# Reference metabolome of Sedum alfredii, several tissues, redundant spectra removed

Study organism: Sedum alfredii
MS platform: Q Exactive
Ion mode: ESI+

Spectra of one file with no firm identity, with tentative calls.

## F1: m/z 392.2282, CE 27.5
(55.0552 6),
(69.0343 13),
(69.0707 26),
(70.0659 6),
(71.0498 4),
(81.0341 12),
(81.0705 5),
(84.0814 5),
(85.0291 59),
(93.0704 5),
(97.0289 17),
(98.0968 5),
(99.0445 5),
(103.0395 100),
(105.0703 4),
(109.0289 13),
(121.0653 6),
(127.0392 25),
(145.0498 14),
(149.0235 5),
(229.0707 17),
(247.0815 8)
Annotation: Likely formula C18H30O8 ([M+NH4]+, ion C18H34NO8+).
Annotated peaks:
- 55.0552: C4H7+
- 69.0343: C4H5O+
- 69.0707: C5H9+
- 71.0498: C4H7O+
- 81.0341: C5H5O+
- 81.0705: C6H9+
- 85.0291: C4H5O2+
- 93.0704: C7H9+
- 97.0289: C5H5O2+
- 99.0445: C5H7O2+
- 103.0395: C4H7O3+
- 105.0703: C8H9+
- 109.0289: C6H5O2+
- 121.0653: C8H9O+
- 127.0392: C6H7O3+
- 145.0498: C6H9O4+
- 149.0235: C8H5O3+
- 247.0815: C10H15O7+ (C8H19NO lost)

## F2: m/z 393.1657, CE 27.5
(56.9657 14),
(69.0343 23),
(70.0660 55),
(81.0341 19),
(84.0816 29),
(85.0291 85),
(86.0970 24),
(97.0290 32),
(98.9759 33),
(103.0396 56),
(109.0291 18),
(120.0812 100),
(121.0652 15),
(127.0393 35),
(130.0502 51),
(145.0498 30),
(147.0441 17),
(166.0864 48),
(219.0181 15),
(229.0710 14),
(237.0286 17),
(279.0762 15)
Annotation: Small ions: 130.0502 C5H8NO3+, 127.0393 C6H7O3+, 121.0652 C8H9O+, 120.0812 C8H10N+, 109.0291 C6H5O2+, 103.0396 C4H7O3+, 97.0290 C5H5O2+, 86.0970 C5H12N+, 85.0291 C4H5O2+, 84.0816 C5H10N+, 81.0341 C5H5O+. Commonly read as 120.0812 (phenylalanine immonium), 86.0970 (leucine or isoleucine immonium), 84.0816 (lysine or pipecolate immonium), though other structures fit. Ranked ion formulas (unconfirmed): C19H25N2O7+ (score 0.44, explains 74%). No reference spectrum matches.

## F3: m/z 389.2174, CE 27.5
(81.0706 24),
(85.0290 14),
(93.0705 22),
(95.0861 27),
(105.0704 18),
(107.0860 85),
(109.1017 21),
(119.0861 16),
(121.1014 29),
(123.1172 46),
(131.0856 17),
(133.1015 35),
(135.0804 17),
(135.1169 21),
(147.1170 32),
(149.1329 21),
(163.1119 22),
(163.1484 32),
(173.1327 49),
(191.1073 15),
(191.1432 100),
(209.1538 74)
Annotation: Mass differences fit C6H12O6 to 209.1538. Small ions: 173.1327 C13H17+, 163.1484 C12H19+, 163.1119 C11H15O+, 149.1329 C11H17+, 147.1170 C11H15+, 135.1169 C10H15+, 135.0804 C9H11O+, 133.1015 C10H13+, 131.0856 C10H11+, 123.1172 C9H15+, 121.1014 C9H13+, 119.0861 C9H11+, 109.1017 C8H13+, 107.0860 C8H11+, 105.0704 C8H9+, 95.0861 C7H11+, 93.0705 C7H9+, 85.0290 C4H5O2+, 81.0706 C6H9+. No formula scored well. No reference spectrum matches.

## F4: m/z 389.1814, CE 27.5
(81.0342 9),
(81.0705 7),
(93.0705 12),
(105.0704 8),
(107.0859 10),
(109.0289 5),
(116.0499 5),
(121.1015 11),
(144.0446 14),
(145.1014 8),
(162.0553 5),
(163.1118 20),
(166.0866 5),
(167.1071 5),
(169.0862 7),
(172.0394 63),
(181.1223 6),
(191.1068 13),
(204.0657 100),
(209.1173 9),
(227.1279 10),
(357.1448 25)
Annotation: Small ions: 163.1118 C11H15O+, 145.1014 C11H13+, 121.1015 C9H13+, 116.0499 C8H6N+, 109.0289 C6H5O2+, 107.0859 C8H11+, 105.0704 C8H9+, 93.0705 C7H9+, 81.0705 C6H9+, 81.0342 C5H5O+. Ranked ion formulas (unconfirmed): C19H25N4O5+ (score 0.28, explains 100%). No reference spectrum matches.

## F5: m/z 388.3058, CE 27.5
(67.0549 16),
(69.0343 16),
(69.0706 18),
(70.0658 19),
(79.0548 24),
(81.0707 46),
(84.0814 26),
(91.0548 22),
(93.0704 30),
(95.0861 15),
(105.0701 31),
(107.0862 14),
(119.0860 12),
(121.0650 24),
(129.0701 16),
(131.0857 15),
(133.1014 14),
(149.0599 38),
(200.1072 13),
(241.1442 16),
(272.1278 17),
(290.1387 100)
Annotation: Small ions: 133.1014 C10H13+, 131.0857 C10H11+, 129.0701 C10H9+, 121.0650 C8H9O+, 119.0860 C9H11+, 107.0862 C8H11+, 105.0701 C8H9+, 95.0861 C7H11+, 93.0704 C7H9+, 91.0548 C7H7+, 84.0814 C5H10N+, 81.0707 C6H9+, 79.0548 C6H7+, 70.0658 C4H8N+, 69.0706 C5H9+, 67.0549 C5H7+. Commonly read as 91.0548 (benzyl or tropylium), 84.0814 (lysine or pipecolate immonium), 70.0658 (proline immonium), though other structures fit. No formula scored well. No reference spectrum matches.

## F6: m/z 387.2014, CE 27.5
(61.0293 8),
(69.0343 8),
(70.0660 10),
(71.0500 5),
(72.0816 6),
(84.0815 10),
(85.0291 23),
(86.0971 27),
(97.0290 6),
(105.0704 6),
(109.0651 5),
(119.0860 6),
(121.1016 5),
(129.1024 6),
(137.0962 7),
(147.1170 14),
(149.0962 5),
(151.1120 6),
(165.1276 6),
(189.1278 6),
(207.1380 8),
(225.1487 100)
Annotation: Mass differences fit C6H10O5 to 225.1487. Small ions: 165.1276 C11H17O+, 151.1120 C10H15O+, 149.0962 C10H13O+, 147.1170 C11H15+, 137.0962 C9H13O+, 129.1024 C6H13N2O+, 119.0860 C9H11+, 105.0704 C8H9+, 97.0290 C5H5O2+, 86.0971 C5H12N+, 85.0291 C4H5O2+, 84.0815 C5H10N+. Commonly read as 86.0971 (leucine or isoleucine immonium), though other structures fit. No formula scored well. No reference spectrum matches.

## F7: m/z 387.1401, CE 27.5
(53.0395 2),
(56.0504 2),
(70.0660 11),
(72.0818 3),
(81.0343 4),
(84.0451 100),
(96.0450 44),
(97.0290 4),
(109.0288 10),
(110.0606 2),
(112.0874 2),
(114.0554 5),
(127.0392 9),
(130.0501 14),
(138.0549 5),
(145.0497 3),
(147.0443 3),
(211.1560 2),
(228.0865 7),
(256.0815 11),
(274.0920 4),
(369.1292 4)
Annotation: Best ion formula, uncertain: C16H23N2O9+.
Annotated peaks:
- 70.0660: C4H8N+
- 84.0451: C4H6NO+
- 96.0450: C5H6NO+
- 109.0288: C6H5O2+
- 114.0554: C5H8NO2+
- 127.0392: C6H7O3+
- 130.0501: C5H8NO3+
- 138.0549: C7H8NO2+
- 228.0865: C10H14NO5+ (C6H9NO4 lost)
- 256.0815: C11H14NO6+ (C5H9NO3 lost)

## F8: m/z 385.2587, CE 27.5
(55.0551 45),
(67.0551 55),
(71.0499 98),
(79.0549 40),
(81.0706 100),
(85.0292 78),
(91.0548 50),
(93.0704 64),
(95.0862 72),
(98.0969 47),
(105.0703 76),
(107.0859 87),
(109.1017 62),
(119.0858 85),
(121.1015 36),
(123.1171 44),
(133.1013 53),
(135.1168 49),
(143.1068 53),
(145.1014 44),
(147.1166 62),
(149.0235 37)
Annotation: Small ions: 145.1014 C11H13+, 143.1068 C8H15O2+, 135.1168 C10H15+, 133.1013 C10H13+, 123.1171 C9H15+, 121.1015 C9H13+, 119.0858 C9H11+, 109.1017 C8H13+, 107.0859 C8H11+, 105.0703 C8H9+, 98.0969 C6H12N+, 95.0862 C7H11+, 93.0704 C7H9+, 91.0548 C7H7+, 85.0292 C4H5O2+, 81.0706 C6H9+, 79.0549 C6H7+. Commonly read as 91.0548 (benzyl or tropylium), though other structures fit. No formula scored well. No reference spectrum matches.

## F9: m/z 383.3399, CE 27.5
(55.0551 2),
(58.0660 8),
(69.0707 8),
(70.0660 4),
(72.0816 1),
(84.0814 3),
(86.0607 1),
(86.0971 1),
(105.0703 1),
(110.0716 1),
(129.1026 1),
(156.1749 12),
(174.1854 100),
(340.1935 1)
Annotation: Small ions: 174.1854 C10H24NO+, 156.1749 C10H22N+. No formula scored well. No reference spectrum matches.

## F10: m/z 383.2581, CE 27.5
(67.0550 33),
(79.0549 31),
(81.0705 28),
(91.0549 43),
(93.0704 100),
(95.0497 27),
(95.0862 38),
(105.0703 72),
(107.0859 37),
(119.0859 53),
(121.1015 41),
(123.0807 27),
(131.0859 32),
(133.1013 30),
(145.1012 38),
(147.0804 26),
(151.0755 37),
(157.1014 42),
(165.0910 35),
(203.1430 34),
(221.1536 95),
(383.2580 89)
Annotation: Likely formula C25H34O3 ([M+H]+, ion C25H35O3+). Class: Prenol lipids.
Chance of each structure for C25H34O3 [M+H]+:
- 5,6-epoxy-3-hydroxy-5,6-dihydro-12'-apo-beta-caroten-12'-al, CC(C=O)=CC=CC=C(C)C=CC=C(C)C=CC12OC1(C)CC(O)CC2(C)C (0.25)
- CC(C=O)=CC=CC=C(C)C=CC=C(C)C=C=C1C(C)(C)CC(O)CC1(C)O (0.04)
- CC(C=CC=C(C)C=CC1=C(C)C(=O)C(O)CC1(C)C)=CC=CC=C(C)CO (in silico) (0.03)
- not listed (0.68)
Annotated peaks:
- 67.0550: C5H7+
- 79.0549: C6H7+
- 81.0705: C6H9+
- 91.0549: C7H7+
- 93.0704: C7H9+
- 95.0497: C6H7O+
- 95.0862: C7H11+
- 105.0703: C8H9+
- 107.0859: C8H11+
- 119.0859: C9H11+
- 121.1015: C9H13+
- 123.0807: C8H11O+
- 131.0859: C10H11+
- 133.1013: C10H13+
- 145.1012: C11H13+
- 147.0804: C10H11O+
- 151.0755: C9H11O2+
- 157.1014: C12H13+
- 165.0910: C10H13O2+
- 203.1430: C14H19O+ (C11H16O2 lost)
- 221.1536: C14H21O2+ (C11H14O lost)
- 383.2580: precursor

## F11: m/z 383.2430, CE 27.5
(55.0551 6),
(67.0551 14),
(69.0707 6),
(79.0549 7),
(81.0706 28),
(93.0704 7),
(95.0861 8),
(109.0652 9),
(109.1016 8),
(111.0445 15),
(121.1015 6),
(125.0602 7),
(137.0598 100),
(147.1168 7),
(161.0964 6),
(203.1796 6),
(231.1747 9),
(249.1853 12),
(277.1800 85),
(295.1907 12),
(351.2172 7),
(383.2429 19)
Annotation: Likely formula C21H34O6 ([M+H]+, ion C21H35O6+).
Annotated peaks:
- 55.0551: C4H7+
- 67.0551: C5H7+
- 69.0707: C5H9+
- 79.0549: C6H7+
- 81.0706: C6H9+
- 93.0704: C7H9+
- 95.0861: C7H11+
- 109.0652: C7H9O+
- 109.1016: C8H13+
- 111.0445: C6H7O2+
- 121.1015: C9H13+
- 125.0602: C7H9O2+
- 137.0598: C8H9O2+
- 147.1168: C11H15+
- 161.0964: C11H13O+
- 203.1796: C15H23+ (C6H12O6 lost)
- 231.1747: C16H23O+ (C5H12O5 lost)
- 249.1853: C16H25O2+ (C5H10O4 lost)
- 277.1800: C17H25O3+ (C4H10O3 lost)
- 295.1907: C17H27O4+ (C4H8O2 lost)
- 351.2172: C20H31O5+ (CH4O lost)
- 383.2429: precursor

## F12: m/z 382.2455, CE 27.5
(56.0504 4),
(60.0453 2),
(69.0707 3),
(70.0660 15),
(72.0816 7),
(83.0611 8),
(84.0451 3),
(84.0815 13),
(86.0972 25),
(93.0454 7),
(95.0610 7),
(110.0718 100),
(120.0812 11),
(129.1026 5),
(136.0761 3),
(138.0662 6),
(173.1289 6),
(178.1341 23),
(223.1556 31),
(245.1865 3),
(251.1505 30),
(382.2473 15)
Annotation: Tentatively CCC(C)C(NC(=O)C(Cc1cnc[nH]1)NC(=O)C(N)CC(C)C)C(=O)O or a related isomer (C18H31N5O4, [M+H]+). Class: Polypeptides.
Annotated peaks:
- 56.0504: C3H6N+
- 70.0660: C4H8N+
- 72.0816: C4H10N+
- 83.0611: C4H7N2+
- 84.0815: C5H10N+
- 86.0972: C5H12N+
- 93.0454: C5H5N2+
- 95.0610: C5H7N2+
- 110.0718: C5H8N3+
- 120.0812: C8H10N+
- 129.1026: C6H13N2O+
- 138.0662: C6H8N3O+
- 173.1289: C8H17N2O2+
- 178.1341: C10H16N3+
- 223.1556: C11H19N4O+ (C7H13NO3 lost)
- 251.1505: C12H19N4O2+ (C6H13NO2 lost)
- 382.2473: precursor

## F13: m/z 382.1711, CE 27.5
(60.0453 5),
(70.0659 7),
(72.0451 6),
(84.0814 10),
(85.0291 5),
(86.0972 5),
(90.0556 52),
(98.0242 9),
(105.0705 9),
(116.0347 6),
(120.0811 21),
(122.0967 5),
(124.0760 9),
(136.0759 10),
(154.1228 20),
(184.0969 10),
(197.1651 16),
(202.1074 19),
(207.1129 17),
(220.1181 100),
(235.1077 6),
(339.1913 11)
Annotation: Tentatively CC(C)(COC1OC(CO)C(O)C(O)C1O)C(O)C(=O)NCCC(=O)O or a related isomer (C15H27NO10, [M+H]+). Class: Fatty Acyls.
Chance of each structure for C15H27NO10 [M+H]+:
- CC(C)(COC1OC(CO)C(O)C(O)C1O)C(O)C(=O)NCCC(=O)O (0.10)
- not listed (0.90)
Annotated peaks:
- 60.0453: C2H6NO+
- 70.0659: C4H8N+
- 72.0451: C3H6NO+
- 84.0814: C5H10N+
- 85.0291: C4H5O2+
- 86.0972: C5H12N+
- 90.0556: C3H8NO2+
- 98.0242: C4H4NO2+
- 105.0705: C8H9+
- 116.0347: C4H6NO3+
- 120.0811: C8H10N+
- 122.0967: C8H12N+
- 124.0760: C7H10NO+
- 136.0759: C8H10NO+
- 154.1228: C9H16NO+
- 184.0969: C9H14NO3+ (C6H14O7 lost)
- 202.1074: C9H16NO4+ (C6H12O6 lost)
- 220.1181: C9H18NO5+ (C6H10O5 lost)

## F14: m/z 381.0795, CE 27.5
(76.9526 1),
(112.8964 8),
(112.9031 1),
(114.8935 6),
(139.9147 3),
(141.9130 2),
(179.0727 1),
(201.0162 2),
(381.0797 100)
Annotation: Likely inorganic or metal-containing ion.

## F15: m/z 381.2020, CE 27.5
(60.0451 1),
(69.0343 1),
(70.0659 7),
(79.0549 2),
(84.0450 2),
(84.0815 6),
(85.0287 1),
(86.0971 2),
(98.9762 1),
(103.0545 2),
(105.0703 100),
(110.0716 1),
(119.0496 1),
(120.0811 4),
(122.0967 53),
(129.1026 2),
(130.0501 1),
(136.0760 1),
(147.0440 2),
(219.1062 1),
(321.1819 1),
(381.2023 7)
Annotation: Best ion formula, uncertain: C19H29N2O6+.
Annotated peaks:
- 70.0659: C4H8N+
- 84.0815: C5H10N+
- 105.0703: C8H9+
- 122.0967: C8H12N+
- 381.2023: precursor
